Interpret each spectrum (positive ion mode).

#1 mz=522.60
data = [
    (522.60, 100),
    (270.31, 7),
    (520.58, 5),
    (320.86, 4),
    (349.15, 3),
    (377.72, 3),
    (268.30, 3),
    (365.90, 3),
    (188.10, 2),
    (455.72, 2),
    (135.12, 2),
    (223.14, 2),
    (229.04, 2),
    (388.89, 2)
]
Ion formula probably C36H76N+. Eluted at 570 s.

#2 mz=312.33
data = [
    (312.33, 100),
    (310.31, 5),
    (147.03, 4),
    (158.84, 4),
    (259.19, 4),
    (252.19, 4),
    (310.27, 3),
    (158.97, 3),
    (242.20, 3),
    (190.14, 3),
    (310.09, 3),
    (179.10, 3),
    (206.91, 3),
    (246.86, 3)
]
Ion formula probably C20H42NO+. A better scan would help confirm this. Eluted at 564 s.

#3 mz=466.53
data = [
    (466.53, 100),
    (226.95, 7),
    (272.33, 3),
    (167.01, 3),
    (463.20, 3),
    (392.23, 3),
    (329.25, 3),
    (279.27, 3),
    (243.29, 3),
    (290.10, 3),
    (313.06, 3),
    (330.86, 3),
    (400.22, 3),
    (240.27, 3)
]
Ion formula probably C32H68N+. A better scan would help confirm this. Eluted at 594 s.

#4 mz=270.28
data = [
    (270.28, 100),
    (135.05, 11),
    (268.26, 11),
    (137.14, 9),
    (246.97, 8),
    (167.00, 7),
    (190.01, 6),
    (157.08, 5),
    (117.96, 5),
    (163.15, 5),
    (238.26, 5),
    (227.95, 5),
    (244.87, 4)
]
Ion formula probably C17H36NO+. A better scan would help confirm this. Eluted at 560 s.

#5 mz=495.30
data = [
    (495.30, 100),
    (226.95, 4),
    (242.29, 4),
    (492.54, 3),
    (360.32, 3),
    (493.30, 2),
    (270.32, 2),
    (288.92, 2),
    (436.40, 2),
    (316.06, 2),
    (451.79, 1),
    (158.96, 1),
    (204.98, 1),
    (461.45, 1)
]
Ion formula probably C29H45NaO3P+. This ion alone may not settle the call. Eluted at 598 s.

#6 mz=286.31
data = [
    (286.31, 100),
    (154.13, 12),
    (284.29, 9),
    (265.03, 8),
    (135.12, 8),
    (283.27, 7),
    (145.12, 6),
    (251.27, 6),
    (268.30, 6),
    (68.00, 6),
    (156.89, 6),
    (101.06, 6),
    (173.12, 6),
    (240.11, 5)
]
Ion formula C18H40NO+; adduct and structure open. A better scan would help confirm this. Eluted at 581 s.

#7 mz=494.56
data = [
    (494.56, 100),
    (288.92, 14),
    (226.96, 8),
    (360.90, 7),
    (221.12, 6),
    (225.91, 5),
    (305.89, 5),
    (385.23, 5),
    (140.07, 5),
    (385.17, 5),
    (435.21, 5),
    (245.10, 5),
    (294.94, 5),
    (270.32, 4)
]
Ion formula probably C34H72N+. A better scan would help confirm this. Eluted at 554 s.

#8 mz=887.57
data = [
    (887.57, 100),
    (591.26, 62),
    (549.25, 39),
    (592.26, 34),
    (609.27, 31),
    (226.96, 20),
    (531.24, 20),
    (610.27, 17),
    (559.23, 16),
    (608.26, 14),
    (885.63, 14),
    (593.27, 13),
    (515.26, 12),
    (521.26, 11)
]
Ion formula probably C55H75N4O6+. Eluted at 591 s.
Ranked candidates for C55H74N4O6 [M+H]+: 20% Bacteriochlorophyll B, CC=C1c2cc3[nH]c4c(c3C)C(=O)C(C(=O)OC)c4c3nc(cc4[nH]c(cc(n2)C1C)c(C(C)=O)c4C)C(C)C3CCC(=O)OCC=C(C)CCCC(C)CCCC(C)CCCC(C)C; 4% C=Cc1c2[nH]c(c1C)C=C1NC(=C3c4[nH]c(c(C)c4C(=O)C3C(=O)OC)C=c3[nH]c(c(C=O)c3CC)=C2)C(CCC(=O)OCC=C(C)CCCC(C)CCCC(C)CCCC(C)C)C1C; 76% other

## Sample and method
Source: Cyanobacteria
Instrument: maXis
Preparation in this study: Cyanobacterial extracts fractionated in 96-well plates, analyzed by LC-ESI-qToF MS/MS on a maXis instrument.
Method: LC-ESI-qToF MS/MS, maXis
Data set: Cyanobacteria
